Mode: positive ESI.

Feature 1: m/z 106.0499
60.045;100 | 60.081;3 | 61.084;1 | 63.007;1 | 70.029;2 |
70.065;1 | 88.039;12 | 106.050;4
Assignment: Likely SERINE, NC(CO)C(=O)O (C3H7NO3, [M+H]+). Class: Carboxylic acids and derivatives. It comes off at 0.4 min.
Candidates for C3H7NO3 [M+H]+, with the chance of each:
SERINE, NC(CO)C(=O)O (81%)
something else (19%)
Assigned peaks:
60.045 C2H6NO+ (loss of CH2O2)
88.039 C3H6NO2+ (loss of H2O)
106.050 precursor

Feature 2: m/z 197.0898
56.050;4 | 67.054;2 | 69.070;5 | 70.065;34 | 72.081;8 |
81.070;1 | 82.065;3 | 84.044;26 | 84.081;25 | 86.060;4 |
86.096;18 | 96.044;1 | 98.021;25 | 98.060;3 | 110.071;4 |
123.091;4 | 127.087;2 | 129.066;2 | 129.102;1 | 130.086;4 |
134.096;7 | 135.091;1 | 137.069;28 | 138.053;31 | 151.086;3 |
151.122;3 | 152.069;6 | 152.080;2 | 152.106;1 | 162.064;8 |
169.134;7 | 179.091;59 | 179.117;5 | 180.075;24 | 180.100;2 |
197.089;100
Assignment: Ion formula probably C7H14N2NaO3+. It comes off at 0.4 min.
Assigned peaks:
56.050 C3H6N+
69.070 C5H9+
70.065 C4H8N+
72.081 C4H10N+
82.065 C5H8N+
84.044 C4H6NO+
84.081 C5H10N+
86.060 C4H8NO+
86.096 C5H12N+
98.021 C2H5NNaO2+ (loss of C5H9NO)
98.060 C5H8NO+ (loss of C2H6NNaO2)
123.091 C7H11N2+ (loss of H3NaO3)
130.086 C6H12NO2+ (loss of CH2NNaO)
137.069 C5H10N2NaO+ (loss of C2H4O2)
138.053 C5H9NNaO2+ (loss of C2H5NO)
152.069 C6H11NNaO2+ (loss of CH3NO)
197.089 precursor

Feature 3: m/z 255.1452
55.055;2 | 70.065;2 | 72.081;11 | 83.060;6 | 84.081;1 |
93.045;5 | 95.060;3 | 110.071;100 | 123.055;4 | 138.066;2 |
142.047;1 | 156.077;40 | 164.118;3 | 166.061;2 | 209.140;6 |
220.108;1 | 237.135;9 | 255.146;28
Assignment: Likely valylhistidine, CC(C)C(N)C(=O)NC(Cc1cnc[nH]1)C(=O)O or a close isomer (C11H18N4O3, [M+H]+). Class: Carboxylic acids and derivatives. It comes off at 0.3 min.
Candidates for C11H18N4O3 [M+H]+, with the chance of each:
valylhistidine, CC(C)C(N)C(=O)NC(Cc1cnc[nH]1)C(=O)O (73%)
something else (27%)
Assigned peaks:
72.081 C4H10N+
83.060 C4H7N2+
93.045 C5H5N2+
110.071 C5H8N3+
156.077 C6H10N3O2+ (loss of C5H9NO)
209.140 C10H17N4O+ (loss of CH2O2)
237.135 C11H17N4O2+ (loss of H2O)
255.146 precursor

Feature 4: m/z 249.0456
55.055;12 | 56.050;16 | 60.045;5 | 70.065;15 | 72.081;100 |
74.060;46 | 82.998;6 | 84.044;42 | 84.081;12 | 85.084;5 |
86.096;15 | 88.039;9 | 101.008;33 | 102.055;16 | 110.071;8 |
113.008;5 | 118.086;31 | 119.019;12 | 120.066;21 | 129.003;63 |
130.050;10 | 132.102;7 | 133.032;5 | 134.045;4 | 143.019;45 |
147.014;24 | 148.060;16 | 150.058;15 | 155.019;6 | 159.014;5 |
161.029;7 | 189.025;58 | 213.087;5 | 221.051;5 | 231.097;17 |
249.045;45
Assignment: Losses from the precursor: C2H4O2 to 189.025. Low-mass fragments fit 56.050 C3H6N+. No formula scored well. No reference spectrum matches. It comes off at 0.4 min.

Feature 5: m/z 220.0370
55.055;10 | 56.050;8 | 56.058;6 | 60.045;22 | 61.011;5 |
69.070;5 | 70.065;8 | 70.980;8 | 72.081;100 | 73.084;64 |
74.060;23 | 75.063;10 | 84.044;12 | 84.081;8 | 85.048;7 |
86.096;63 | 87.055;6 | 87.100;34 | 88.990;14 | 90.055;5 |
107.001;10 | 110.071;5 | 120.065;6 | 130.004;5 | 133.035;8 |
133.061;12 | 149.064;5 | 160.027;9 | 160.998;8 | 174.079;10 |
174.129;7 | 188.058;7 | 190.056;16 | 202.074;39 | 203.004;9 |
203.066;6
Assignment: Ion formula probably C9H11KNO3+. A better scan would help confirm this. Some main peaks are unassigned, so the spectrum may be mixed. It comes off at 0.3 min.

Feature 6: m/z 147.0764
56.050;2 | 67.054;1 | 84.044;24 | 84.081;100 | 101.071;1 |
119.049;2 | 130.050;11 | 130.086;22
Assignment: Composition C5H11N2O3+; not identified further. It comes off at 0.4 min.

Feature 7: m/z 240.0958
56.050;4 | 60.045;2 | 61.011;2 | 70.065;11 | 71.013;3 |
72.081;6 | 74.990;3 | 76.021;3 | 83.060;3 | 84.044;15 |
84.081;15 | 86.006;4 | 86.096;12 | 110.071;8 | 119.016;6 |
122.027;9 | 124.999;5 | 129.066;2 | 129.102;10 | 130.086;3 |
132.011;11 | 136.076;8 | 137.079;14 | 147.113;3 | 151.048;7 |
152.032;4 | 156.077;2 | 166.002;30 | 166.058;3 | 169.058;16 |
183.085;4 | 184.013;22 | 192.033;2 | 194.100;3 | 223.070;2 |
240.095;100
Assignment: Ion formula probably C8H15N3NaO4+. This ion alone may not settle the call. It comes off at 0.4 min.
Assigned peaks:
56.050 C3H6N+
60.045 C2H6NO+
70.065 C4H8N+
71.013 C3H3O2+
72.081 C4H10N+
83.060 C4H7N2+
84.044 C4H6NO+
84.081 C5H10N+
86.096 C5H12N+
110.071 C5H8N3+
129.066 C5H9N2O2+
129.102 C6H13N2O+
130.086 C6H12NO2+
147.113 C6H15N2O2+ (loss of C2NNaO2)
151.048 C5H8N2NaO2+ (loss of C3H7NO2)
152.032 C5H7NNaO3+ (loss of C3H8N2O)
156.077 C6H10N3O2+ (loss of C2H5NaO2)
166.058 C5H9N3NaO2+ (loss of C3H6O2)
169.058 C5H10N2NaO3+ (loss of C3H5NO)
240.095 precursor

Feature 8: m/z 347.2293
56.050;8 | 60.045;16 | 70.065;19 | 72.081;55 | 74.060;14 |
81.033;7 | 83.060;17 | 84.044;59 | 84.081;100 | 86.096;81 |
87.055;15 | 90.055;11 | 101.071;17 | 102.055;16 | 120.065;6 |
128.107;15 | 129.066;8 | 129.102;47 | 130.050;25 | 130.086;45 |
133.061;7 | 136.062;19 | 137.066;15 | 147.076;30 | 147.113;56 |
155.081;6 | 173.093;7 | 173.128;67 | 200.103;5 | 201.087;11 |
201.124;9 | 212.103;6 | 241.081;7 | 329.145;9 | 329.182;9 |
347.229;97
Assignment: Tentatively serylisoleucyllysine, CCC(C)C(NC(=O)C(N)CO)C(=O)NC(CCCCN)C(=O)O or a related isomer (C15H30N4O5, [M+H]+). It comes off at 0.4 min.
Candidates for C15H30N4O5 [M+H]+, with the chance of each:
isoleucylseryllysine, CCC(C)C(N)C(=O)NC(CO)C(=O)NC(CCCCN)C(=O)O (13%)
Leu-Ser-Lys, CC(C)CC(N)C(=O)NC(CO)C(=O)NC(CCCCN)C(=O)O (9%)
serylisoleucyllysine, CCC(C)C(NC(=O)C(N)CO)C(=O)NC(CCCCN)C(=O)O (6%)
serylleucyllysine, CC(C)CC(NC(=O)C(N)CO)C(=O)NC(CCCCN)C(=O)O (5%)
something else (67%)
Assigned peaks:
56.050 C3H6N+
60.045 C2H6NO+
70.065 C4H8N+
72.081 C4H10N+
74.060 C3H8NO+
81.033 C5H5O+
83.060 C4H7N2+
84.044 C4H6NO+
84.081 C5H10N+
86.096 C5H12N+
87.055 C3H7N2O+
90.055 C3H8NO2+
101.071 C4H9N2O+
102.055 C4H8NO2+
120.065 C4H10NO3+
128.107 C7H14NO+
129.066 C5H9N2O2+
129.102 C6H13N2O+
130.050 C5H8NO3+
130.086 C6H12NO2+
133.061 C4H9N2O3+
147.076 C5H11N2O3+
147.113 C6H15N2O2+
155.081 C7H11N2O2+
173.093 C7H13N2O3+
173.128 C8H17N2O2+
200.103 C8H14N3O3+
201.087 C8H13N2O4+
201.124 C9H17N2O3+
347.229 precursor

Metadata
Organism: Mus musculus
MS platform: Q Exactive
Sample metadata: treatment: uninfected control; material: small intestine contents; time: 12 days post infection; method: C8 reverse phase, positive mode, Q Exactive ddMS2
Data set: Mice GIMap Small-Intestine Positive
Repository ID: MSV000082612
